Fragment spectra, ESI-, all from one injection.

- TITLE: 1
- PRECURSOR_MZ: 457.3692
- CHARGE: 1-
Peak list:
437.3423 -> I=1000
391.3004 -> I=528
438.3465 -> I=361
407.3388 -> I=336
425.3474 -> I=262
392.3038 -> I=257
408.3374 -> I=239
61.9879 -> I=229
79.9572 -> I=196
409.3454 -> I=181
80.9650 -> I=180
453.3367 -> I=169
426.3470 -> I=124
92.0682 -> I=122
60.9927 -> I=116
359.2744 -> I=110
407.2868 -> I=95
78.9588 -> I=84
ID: The ion is C30H49O3-. Retention 426 s. CE 77.

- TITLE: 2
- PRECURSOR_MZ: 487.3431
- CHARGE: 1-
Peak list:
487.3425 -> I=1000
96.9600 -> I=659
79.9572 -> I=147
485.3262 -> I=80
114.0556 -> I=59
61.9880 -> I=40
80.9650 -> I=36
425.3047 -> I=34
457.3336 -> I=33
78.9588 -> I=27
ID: Best ion formula, uncertain: C30H47O5-. Retention 427 s. CE 77.

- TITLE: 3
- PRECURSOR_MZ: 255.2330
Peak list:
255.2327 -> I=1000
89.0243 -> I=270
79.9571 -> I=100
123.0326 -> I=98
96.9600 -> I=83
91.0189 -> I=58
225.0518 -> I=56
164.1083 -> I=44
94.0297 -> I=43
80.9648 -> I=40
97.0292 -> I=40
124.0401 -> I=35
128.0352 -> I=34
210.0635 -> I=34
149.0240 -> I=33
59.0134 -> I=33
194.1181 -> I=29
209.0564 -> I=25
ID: Best ion formula, uncertain: C16H31O2-. Retention 429 s. CE 77.

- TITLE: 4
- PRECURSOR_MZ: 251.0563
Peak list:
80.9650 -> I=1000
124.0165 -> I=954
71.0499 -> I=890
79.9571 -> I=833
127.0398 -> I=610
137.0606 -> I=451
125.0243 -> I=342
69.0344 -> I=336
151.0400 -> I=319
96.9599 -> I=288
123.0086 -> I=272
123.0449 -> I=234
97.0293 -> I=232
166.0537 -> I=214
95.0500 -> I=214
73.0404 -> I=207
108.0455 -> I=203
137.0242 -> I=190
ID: Likely formula C12H12O6 ([M-H]-, ion C12H11O6-). Confidence 0.83. Retention 429 s. CE 77.
Fragment ions: 69.0344 C4H5O-; 71.0499 C4H7O-; 95.0500 C6H7O-; 97.0293 C5H5O2-; 123.0449 C7H7O2-; 124.0165 C6H4O3-•; 125.0243 C6H5O3-; 127.0398 C6H7O3-; 137.0242 C7H5O3-; 137.0606 C8H9O2-; 151.0400 C8H7O3-

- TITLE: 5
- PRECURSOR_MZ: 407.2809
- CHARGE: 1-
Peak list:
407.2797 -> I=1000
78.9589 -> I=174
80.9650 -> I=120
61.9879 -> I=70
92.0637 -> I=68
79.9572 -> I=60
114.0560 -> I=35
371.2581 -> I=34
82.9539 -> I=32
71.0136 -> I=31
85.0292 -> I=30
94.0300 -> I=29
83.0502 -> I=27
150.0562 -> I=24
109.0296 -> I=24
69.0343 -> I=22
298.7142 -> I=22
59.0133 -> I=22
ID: By mass alone: 114.0560 C5H8NO2-, 109.0296 C6H5O2-, 94.0300 C5H4NO-, 85.0292 C4H5O2-, 83.0502 C5H7O-, 71.0136 C3H3O2-, 69.0343 C4H5O-, 59.0133 C2H3O2-. Retention 430 s. CE 77.

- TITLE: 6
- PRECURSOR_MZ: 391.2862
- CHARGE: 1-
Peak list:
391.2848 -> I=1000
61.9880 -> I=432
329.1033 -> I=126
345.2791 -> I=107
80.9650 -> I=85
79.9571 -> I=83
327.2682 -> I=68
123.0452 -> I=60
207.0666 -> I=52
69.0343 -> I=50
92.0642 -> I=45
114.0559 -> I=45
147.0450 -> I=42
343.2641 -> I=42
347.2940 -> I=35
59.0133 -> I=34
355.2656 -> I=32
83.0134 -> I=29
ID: The ion is C24H39O4-. Retention 430 s. CE 77.

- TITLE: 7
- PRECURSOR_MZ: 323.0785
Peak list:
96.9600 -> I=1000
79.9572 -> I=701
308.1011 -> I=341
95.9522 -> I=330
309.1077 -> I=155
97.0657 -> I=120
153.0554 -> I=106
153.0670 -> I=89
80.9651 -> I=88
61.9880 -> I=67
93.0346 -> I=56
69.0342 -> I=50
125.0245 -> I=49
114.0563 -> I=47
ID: By mass alone: 153.0670 C7H9N2O2-, 153.0554 C8H9O3-, 97.0657 C6H9O-, 93.0346 C6H5O-, 69.0342 C4H5O-. The spectrum may be mixed. Retention 430 s. CE 77.

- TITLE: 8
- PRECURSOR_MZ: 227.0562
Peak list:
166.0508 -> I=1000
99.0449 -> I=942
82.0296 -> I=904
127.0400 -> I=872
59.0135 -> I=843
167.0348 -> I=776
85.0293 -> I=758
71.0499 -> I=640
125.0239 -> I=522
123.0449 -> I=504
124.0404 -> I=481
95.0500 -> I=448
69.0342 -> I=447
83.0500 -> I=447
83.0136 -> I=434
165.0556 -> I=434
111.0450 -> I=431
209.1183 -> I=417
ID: The ion is C10H11O6-. Confidence 0.98. The spectrum may be mixed. Retention 433 s. CE 77.
Fragment ions: 59.0135 C2H3O2-; 69.0342 C4H5O-; 71.0499 C4H7O-; 83.0136 C4H3O2-; 83.0500 C5H7O-; 85.0293 C4H5O2-; 95.0500 C6H7O-; 99.0449 C5H7O2-; 111.0450 C6H7O2-; 123.0449 C7H7O2-; 125.0239 C6H5O3-; 127.0400 C6H7O3-; 165.0556 C9H9O3- loss of CH2O3; 167.0348 C8H7O4- loss of C2H4O2

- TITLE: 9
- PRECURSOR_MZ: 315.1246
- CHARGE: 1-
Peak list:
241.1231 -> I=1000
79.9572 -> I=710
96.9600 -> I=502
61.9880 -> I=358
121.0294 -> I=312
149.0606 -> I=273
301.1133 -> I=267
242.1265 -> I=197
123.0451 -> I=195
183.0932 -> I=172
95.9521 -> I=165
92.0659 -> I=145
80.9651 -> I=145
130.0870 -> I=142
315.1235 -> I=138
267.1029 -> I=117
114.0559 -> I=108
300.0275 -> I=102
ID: Neutral losses: C2H2O3 to 241.1231. By mass alone: 130.0870 C6H12NO2-, 123.0451 C7H7O2-, 114.0559 C5H8NO2-. Retention 433 s. CE 77.

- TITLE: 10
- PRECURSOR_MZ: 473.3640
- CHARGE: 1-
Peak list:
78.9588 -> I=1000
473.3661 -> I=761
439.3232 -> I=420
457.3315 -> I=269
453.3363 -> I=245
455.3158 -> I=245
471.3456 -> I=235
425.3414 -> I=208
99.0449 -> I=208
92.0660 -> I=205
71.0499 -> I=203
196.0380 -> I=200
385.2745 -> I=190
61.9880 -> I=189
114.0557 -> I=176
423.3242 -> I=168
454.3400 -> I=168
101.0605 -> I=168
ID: By mass alone: 114.0557 C5H8NO2-, 101.0605 C5H9O2-, 99.0449 C5H7O2-, 71.0499 C4H7O-. Retention 434 s. CE 77.

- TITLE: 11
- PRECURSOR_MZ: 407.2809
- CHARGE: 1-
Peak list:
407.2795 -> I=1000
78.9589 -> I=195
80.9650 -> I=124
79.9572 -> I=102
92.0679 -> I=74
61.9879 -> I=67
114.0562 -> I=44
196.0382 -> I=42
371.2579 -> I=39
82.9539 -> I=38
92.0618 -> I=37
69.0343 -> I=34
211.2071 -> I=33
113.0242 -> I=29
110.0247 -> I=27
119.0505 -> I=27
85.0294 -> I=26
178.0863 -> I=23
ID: By mass alone: 114.0562 C5H8NO2-, 113.0242 C5H5O3-, 110.0247 C5H4NO2-, 85.0294 C4H5O2-, 69.0343 C4H5O-. Retention 434 s. CE 77.

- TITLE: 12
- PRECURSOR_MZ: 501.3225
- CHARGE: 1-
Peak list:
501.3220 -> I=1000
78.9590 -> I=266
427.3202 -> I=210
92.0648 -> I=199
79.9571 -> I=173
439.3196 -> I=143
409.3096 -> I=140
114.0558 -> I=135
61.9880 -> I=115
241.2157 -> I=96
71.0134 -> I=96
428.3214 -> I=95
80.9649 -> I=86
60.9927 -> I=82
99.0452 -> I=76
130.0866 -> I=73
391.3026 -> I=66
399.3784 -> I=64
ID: Best ion formula, uncertain: C30H45O6-. Retention 434 s. CE 77.

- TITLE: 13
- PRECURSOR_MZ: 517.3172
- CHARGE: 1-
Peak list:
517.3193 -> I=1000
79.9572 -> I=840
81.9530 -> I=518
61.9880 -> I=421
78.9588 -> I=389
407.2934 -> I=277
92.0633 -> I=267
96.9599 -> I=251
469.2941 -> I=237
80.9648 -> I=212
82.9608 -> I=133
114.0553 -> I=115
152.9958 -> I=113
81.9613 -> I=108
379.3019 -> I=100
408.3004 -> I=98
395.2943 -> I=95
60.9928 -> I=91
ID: Best ion formula, uncertain: C30H45O7-. Retention 435 s. CE 77.

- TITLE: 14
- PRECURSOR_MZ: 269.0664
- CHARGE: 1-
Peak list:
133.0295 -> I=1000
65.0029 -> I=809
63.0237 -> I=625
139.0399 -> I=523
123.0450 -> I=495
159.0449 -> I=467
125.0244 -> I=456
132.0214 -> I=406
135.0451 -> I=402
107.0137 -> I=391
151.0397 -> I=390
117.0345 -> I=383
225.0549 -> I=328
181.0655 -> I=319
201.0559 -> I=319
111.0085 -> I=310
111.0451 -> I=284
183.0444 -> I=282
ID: Best ion formula, uncertain: C12H13O7-. Confidence 0.61. The spectrum may be mixed. Retention 436 s. CE 77.
Fragment ions: 63.0237 C5H3-; 65.0029 C4HO-; 111.0085 C5H3O3-; 111.0451 C6H7O2-; 117.0345 C8H5O-; 123.0450 C7H7O2-; 125.0244 C6H5O3-; 133.0295 C8H5O2-; 135.0451 C8H7O2-; 139.0399 C7H7O3-; 151.0397 C8H7O3-; 159.0449 C10H7O2-

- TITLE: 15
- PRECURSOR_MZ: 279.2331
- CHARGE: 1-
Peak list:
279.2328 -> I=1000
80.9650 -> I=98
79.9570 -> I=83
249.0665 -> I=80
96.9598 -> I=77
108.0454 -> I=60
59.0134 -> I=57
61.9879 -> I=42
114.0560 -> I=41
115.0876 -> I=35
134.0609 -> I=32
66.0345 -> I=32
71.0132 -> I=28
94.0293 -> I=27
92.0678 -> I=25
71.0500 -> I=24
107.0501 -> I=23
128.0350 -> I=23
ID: The ion is C18H31O2-. Retention 436 s. CE 77.

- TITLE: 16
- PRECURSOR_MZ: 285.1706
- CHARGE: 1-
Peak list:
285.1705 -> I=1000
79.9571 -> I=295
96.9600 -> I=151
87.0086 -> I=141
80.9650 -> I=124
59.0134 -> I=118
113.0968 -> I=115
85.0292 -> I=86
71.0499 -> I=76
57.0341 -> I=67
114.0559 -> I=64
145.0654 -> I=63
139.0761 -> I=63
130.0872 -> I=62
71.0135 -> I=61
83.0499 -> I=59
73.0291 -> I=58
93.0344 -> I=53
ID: Likely formula C15H26O5 ([M-H]-, ion C15H25O5-). Confidence 0.92. Retention 436 s. CE 77.
Fragment ions: 57.0341 C3H5O-; 59.0134 C2H3O2-; 71.0135 C3H3O2-; 71.0499 C4H7O-; 73.0291 C3H5O2-; 83.0499 C5H7O-; 85.0292 C4H5O2-; 87.0086 C3H3O3-; 93.0344 C6H5O-; 113.0968 C7H13O-; 139.0761 C8H11O2-; 145.0654 C10H9O-; 285.1705 precursor

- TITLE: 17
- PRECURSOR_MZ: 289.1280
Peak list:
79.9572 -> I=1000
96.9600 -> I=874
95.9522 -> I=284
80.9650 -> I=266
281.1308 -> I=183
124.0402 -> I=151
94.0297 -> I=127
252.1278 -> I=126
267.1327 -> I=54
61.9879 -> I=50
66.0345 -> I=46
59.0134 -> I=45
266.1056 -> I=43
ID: By mass alone: 124.0402 C6H6NO2-, 94.0297 C5H4NO-. The spectrum may be mixed. Retention 437 s. CE 77.

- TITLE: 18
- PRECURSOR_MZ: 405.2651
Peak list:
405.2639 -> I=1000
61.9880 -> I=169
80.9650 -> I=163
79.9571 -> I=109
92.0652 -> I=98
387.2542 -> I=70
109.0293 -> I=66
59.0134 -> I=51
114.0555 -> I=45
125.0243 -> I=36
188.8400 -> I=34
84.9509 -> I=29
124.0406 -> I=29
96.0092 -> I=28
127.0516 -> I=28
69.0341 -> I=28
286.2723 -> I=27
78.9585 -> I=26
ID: Neutral losses: H2O to 387.2542. By mass alone: 127.0516 C5H7N2O2-, 125.0243 C6H5O3-, 124.0406 C6H6NO2-, 114.0555 C5H8NO2-, 109.0293 C6H5O2-, 96.0092 C4H2NO2-, 59.0134 C2H3O2-. Retention 437 s. CE 77.

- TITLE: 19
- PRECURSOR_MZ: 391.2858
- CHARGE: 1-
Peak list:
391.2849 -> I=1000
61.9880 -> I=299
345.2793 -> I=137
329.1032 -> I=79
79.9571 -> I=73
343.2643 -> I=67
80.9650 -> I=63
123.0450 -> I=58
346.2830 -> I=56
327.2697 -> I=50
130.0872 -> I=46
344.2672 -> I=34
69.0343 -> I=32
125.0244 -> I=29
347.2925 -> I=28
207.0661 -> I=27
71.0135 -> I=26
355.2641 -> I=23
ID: The ion is C24H39O4-. Retention 437 s. CE 77.

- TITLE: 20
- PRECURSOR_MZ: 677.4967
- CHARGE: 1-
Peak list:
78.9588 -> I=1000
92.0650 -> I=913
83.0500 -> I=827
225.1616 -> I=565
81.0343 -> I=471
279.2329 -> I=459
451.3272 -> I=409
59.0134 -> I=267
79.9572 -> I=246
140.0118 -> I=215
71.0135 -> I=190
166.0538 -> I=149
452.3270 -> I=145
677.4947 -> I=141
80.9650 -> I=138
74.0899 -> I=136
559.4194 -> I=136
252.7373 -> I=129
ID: By mass alone: 83.0500 C5H7O-, 81.0343 C5H5O-, 71.0135 C3H3O2-, 59.0134 C2H3O2-. Retention 439 s. CE 77.

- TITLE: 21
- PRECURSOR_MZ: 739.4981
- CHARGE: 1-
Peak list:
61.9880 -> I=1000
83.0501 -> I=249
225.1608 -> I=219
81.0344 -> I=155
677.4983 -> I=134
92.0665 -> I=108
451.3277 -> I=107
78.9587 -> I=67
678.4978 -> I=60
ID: By mass alone: 83.0501 C5H7O-, 81.0344 C5H5O-. Retention 439 s. CE 77.

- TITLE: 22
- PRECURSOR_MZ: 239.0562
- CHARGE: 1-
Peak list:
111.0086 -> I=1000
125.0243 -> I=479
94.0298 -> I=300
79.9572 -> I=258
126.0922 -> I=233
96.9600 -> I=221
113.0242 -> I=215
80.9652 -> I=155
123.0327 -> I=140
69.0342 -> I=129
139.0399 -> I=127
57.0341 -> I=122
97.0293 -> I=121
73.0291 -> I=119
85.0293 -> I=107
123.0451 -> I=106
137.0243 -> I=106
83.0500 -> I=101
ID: Best ion formula, uncertain: C11H11O6-. Confidence 0.79. Retention 441 s. CE 77.
Fragment ions: 57.0341 C3H5O-; 69.0342 C4H5O-; 73.0291 C3H5O2-; 83.0500 C5H7O-; 85.0293 C4H5O2-; 97.0293 C5H5O2-; 111.0086 C5H3O3-; 113.0242 C5H5O3-; 123.0451 C7H7O2-; 125.0243 C6H5O3-; 137.0243 C7H5O3-; 139.0399 C7H7O3-

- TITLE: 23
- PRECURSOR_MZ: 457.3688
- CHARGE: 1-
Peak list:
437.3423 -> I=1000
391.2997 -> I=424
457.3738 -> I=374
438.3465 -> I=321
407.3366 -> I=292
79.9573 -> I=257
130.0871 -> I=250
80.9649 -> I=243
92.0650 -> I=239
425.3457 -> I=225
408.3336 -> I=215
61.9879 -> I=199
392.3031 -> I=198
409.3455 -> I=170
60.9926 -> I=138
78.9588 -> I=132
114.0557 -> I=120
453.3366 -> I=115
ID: The ion is C30H49O3-. Retention 442 s. CE 77.

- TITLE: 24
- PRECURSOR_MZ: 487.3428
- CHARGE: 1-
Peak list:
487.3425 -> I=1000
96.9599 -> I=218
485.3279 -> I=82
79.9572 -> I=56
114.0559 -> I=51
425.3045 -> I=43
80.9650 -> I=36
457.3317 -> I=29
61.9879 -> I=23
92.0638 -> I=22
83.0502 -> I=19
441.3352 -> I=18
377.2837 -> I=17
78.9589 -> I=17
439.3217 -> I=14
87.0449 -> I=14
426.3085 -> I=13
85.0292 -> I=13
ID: Best ion formula, uncertain: C30H47O5-. Retention 442 s. CE 77.

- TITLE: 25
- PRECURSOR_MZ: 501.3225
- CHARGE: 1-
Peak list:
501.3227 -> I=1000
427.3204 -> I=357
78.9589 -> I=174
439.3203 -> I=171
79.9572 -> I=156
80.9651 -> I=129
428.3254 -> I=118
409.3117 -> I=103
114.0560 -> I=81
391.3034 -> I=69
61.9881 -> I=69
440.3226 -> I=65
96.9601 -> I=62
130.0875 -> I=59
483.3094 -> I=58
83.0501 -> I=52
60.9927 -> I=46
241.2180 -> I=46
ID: The ion is C30H45O6-. Retention 442 s. CE 77.

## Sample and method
Organism listed for the study: Mus musculus
Instrument: Thermo Q Exactive Orbitrap
Study design: Germ-free NOD mice were colonized with stool microbiota from human trial participants who did or did not respond to short-chain fatty acid biotherapy. Stool metabolomes of the pups were compared between mice receiving responder and non-responder microbiota.
Run details: chromatography: HILIC; Merck SeQuant ZIC-pHILIC (150 x 2.1mm,5um); material: Feces
Dataset: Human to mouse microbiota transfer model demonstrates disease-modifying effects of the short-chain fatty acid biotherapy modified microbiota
